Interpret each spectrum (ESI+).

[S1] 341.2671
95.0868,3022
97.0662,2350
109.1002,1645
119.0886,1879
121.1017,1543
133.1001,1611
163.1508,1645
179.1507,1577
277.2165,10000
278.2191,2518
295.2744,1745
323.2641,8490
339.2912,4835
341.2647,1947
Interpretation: Ion formula probably C20H37O4+. This scan alone may not settle the call. tR 553 s.

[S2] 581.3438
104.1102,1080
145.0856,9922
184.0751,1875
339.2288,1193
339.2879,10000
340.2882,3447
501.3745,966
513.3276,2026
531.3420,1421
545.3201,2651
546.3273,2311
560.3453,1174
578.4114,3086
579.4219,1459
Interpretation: C28H54O10P+; most likely C28H53O10P as [M+H]+. No structure assigned. This scan alone may not settle the call. tR 573 s.
Fragment ions: m/z 145.0856 C7H13O3+; m/z 339.2288 C16H36O5P+; m/z 339.2879 C21H39O3+

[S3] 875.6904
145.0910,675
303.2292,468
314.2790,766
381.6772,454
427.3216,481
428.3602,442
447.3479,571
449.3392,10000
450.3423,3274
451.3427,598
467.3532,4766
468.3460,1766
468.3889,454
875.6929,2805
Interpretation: Ion formula probably C58H92NaO4+. Another ion of the same compound would help confirm this. tR 601 s.
Fragment ions: m/z 303.2292 C18H32NaO2+; m/z 427.3216 C28H43O3+; m/z 447.3479 C28H47O4+; m/z 467.3532 C31H47O3+; m/z 875.6929 C58H92NaO4+ (precursor)

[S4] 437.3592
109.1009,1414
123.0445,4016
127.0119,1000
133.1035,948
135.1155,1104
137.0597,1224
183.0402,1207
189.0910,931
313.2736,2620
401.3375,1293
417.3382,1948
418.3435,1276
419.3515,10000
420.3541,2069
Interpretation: Losses from the precursor: 2 H2O to 401.3375. By mass alone: 123.0445 C7H7O2+, 109.1009 C8H13+. tR 554 s.

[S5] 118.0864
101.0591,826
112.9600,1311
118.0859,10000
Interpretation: Ion formula C5H12NO2+; adduct and structure open. This scan alone may not settle the call. tR 636 s.

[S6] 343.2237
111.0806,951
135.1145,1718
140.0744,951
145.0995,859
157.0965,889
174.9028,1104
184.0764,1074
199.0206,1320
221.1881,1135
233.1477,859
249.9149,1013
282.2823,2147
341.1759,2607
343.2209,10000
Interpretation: By mass alone: 111.0806 C7H11O+. tR 559 s.

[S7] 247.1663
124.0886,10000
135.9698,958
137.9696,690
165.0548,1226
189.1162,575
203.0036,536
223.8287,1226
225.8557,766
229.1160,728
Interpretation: Ion formula probably C12H19N6+. Another ion of the same compound would help confirm this. Much of the strong signal is not assigned to this ion. tR 660 s.

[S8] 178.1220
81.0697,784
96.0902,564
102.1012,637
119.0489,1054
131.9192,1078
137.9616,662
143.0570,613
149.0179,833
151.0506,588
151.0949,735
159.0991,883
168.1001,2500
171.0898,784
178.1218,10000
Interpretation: Ion formula C11H16NO+; adduct and structure open. This scan alone may not settle the call. tR 556 s.

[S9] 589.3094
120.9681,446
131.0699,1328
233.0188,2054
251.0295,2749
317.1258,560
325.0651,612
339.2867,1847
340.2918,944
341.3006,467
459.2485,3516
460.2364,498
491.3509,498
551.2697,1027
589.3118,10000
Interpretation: Ion formula probably C27H51NaO10P+. Likely class: Glycerophospholipids. tR 549 s.
Fragment ions: m/z 120.9681 C2H2O4P+; m/z 131.0699 C6H11O3+; m/z 233.0188 C6H11NaO6P+; m/z 251.0295 C6H13NaO7P+; m/z 325.0651 C9H19NaO9P+; m/z 339.2867 C19H40NaO3+; m/z 589.3118 C27H51NaO10P+ (precursor)

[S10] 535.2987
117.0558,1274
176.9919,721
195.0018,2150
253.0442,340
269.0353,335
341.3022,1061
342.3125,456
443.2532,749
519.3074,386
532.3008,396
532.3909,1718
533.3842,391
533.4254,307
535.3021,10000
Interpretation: Ion formula probably C24H49NaO9P+. This scan alone may not settle the call. tR 550 s.

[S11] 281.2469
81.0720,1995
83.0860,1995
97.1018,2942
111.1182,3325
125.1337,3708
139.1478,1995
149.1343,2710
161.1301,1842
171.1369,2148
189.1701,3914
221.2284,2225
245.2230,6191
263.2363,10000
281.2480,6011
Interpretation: Ion formula C18H33O2+; adduct and structure open. tR 594 s.

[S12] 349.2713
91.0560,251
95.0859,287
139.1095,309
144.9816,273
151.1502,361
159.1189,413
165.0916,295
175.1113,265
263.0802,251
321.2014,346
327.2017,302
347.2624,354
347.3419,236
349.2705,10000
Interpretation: Ion formula probably C20H38NaO3+. Another ion of the same compound would help confirm this. tR 581 s.

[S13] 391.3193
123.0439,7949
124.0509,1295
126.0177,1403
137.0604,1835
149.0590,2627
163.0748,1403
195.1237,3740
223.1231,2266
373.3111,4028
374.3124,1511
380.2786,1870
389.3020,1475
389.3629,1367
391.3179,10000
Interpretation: By mass alone: 137.0604 C8H9O2+, 123.0439 C7H7O2+. tR 552 s.

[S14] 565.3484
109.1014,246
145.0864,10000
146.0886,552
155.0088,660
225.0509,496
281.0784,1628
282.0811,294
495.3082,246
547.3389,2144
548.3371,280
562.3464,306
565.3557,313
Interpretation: C28H54O9P+; most likely C28H53O9P as [M+H]+. No structure assigned. tR 603 s.
Fragment ions: m/z 145.0864 C7H13O3+; m/z 281.0784 C10H18O7P+; m/z 547.3389 C28H52O8P+ (loss of H2O); m/z 565.3557 C28H54O9P+ (precursor)

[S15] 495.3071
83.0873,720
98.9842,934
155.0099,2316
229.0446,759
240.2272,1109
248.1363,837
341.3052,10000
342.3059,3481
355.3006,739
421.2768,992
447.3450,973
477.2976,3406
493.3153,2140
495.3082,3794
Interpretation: Ion formula probably C24H48O8P+. Likely class: Glycerophospholipids. tR 548 s.
Fragment ions: m/z 98.9842 H4O4P+; m/z 155.0099 C3H8O5P+; m/z 341.3052 C21H41O3+; m/z 477.2976 C24H46O7P+ (loss of H2O); m/z 495.3082 C24H48O8P+ (precursor)

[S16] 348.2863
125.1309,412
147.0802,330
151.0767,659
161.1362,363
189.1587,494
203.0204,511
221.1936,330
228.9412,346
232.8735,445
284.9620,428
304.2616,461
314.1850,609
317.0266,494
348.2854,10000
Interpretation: Ion formula probably C20H39NNaO2+. Another ion of the same compound would help confirm this. tR 555 s.

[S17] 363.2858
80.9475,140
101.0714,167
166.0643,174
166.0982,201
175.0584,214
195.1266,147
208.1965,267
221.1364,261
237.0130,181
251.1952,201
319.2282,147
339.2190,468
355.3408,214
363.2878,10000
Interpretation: Ion formula probably C21H40NaO3+. Another ion of the same compound would help confirm this. tR 634 s.

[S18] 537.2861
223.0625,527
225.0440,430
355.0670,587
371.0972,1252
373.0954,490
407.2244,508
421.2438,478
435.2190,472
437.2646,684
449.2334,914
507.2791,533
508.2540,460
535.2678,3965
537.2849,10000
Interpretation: Ion formula probably C33H37N4O3+. tR 630 s.

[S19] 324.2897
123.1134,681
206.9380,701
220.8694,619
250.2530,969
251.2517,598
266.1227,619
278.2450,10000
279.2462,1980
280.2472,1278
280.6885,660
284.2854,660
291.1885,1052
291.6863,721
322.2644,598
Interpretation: Ion formula probably C20H38NO2+. Much of the strong signal is not assigned to this ion. tR 565 s.

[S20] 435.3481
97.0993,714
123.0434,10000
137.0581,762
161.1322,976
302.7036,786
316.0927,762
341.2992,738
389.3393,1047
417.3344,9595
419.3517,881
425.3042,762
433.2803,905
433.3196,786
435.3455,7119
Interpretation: Ion formula probably C27H47O4+. tR 608 s.
Fragment ions: m/z 123.0434 C7H7O2+; m/z 161.1322 C12H17+; m/z 417.3344 C27H45O3+ (loss of H2O); m/z 435.3455 C27H47O4+ (precursor)

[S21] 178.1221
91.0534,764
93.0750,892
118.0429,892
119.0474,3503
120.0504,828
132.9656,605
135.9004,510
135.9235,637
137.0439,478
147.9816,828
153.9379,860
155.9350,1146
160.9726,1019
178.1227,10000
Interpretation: Ion formula probably C11H16NO+. tR 653 s.

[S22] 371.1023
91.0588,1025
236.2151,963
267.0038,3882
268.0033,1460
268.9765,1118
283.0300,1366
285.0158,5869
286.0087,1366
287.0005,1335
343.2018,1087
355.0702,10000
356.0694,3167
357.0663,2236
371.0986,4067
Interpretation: Likely siloxane background ion. tR 632 s.

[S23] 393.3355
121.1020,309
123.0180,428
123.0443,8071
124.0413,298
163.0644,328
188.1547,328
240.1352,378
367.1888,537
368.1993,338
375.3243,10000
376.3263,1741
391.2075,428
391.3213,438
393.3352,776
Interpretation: C25H45O3+; most likely C25H44O3 as [M+H]+. No structure assigned. This scan alone may not settle the call. tR 581 s.
Fragment ions: m/z 123.0443 C7H7O2+; m/z 375.3243 C25H43O2+ (loss of H2O); m/z 393.3352 C25H45O3+ (precursor)

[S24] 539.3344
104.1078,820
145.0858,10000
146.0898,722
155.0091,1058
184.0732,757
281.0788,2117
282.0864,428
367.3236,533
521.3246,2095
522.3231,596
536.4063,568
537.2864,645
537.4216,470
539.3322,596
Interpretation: Ion formula probably C26H52O9P+. tR 584 s.
Fragment ions: m/z 145.0858 C7H13O3+; m/z 281.0788 C10H18O7P+; m/z 521.3246 C26H50O8P+ (loss of H2O); m/z 539.3322 C26H52O9P+ (precursor)

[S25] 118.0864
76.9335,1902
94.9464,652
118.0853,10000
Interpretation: Ion formula probably C5H12NO2+. This scan alone may not settle the call. tR 598 s.

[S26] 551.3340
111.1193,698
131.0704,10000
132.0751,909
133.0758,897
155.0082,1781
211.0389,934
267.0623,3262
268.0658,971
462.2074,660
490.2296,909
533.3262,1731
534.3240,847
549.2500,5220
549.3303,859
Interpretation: Ion formula probably C27H52O9P+. This scan alone may not settle the call. tR 580 s.
Fragment ions: m/z 131.0704 C6H11O3+; m/z 211.0389 C13H7O3+; m/z 267.0623 C9H16O7P+

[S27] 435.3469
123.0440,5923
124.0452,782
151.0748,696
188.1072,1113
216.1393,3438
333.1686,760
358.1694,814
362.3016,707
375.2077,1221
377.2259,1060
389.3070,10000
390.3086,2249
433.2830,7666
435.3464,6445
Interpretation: Ion formula probably C27H47O4+. tR 656 s.

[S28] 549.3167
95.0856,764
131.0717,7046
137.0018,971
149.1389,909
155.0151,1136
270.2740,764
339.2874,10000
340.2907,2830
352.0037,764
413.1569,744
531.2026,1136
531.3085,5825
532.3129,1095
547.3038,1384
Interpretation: By mass alone: 149.1389 C5H17N4O+, 95.0856 C7H11+. tR 550 s.

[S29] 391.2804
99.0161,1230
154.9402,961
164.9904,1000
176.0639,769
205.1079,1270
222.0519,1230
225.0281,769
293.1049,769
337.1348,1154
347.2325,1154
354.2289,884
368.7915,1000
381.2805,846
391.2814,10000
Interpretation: Ion formula probably C22H40NaO4+. Another ion of the same compound would help confirm this. tR 665 s.

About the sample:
Sample origin: Mus musculus
Mass spectrometer: maXis
Study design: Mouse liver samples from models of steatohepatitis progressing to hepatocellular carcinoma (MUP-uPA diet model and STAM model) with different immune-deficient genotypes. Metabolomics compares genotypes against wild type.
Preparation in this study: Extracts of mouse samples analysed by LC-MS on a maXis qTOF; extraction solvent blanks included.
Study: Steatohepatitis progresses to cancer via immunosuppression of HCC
